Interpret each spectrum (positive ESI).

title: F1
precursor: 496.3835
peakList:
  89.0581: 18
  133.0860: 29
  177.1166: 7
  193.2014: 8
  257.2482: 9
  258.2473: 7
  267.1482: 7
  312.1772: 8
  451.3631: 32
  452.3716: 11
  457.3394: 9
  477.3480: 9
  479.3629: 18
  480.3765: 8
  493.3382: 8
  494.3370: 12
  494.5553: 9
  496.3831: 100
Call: Neutral losses: CH3NO to 451.3631. RT 7.5 min.

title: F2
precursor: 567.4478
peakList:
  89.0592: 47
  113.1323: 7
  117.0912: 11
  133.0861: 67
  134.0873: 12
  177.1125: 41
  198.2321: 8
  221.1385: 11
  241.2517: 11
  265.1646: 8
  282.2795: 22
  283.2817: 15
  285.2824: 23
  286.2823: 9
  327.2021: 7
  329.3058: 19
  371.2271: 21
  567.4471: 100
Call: Tentatively CCCCCCCCCCCCCCOCCOCCOCCOCCOCCOCCOCCOCCO or a related isomer (C30H62O9, [M+H]+). Likely class: Organooxygen compounds. Confidence 0.51. RT 7.6 min.
Ranked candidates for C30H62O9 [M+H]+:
- CCCCCCCCCCCCCCOCCOCCOCCOCCOCCOCCOCCOCCO, p=0.30
- not listed, p=0.70
Peak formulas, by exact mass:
- 89.0592 = C4H9O2+
- 113.1323 = C8H17+
- 117.0912 = C6H13O2+
- 133.0861 = C6H13O3+
- 177.1125 = C8H17O4+
- 221.1385 = C10H21O5+
- 241.2517 = C16H33O+
- 265.1646 = C12H25O6+
- 327.2021 = C14H31O8+
- 329.3058 = C20H41O3+
- 371.2271 = C16H35O9+
- 567.4471 = C30H63O9+ (precursor)

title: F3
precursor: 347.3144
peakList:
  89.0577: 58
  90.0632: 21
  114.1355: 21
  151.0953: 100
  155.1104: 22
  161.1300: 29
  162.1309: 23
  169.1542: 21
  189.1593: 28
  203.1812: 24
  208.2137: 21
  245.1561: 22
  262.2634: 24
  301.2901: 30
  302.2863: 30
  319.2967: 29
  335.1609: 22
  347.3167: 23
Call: Best ion formula, uncertain: C20H43O4+. A better scan would help confirm this. Some main peaks are unassigned, so the spectrum may be mixed. RT 7.8 min.

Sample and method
Listed for the study as a whole: Homo sapiens, environmental samples
MS platform: maXis
Study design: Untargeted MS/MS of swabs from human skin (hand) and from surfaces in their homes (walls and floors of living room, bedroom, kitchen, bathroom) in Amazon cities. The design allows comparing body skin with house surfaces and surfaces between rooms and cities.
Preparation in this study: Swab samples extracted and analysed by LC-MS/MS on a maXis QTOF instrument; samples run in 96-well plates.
Material: house floor surface
Title: Amazon skin and environmental samples
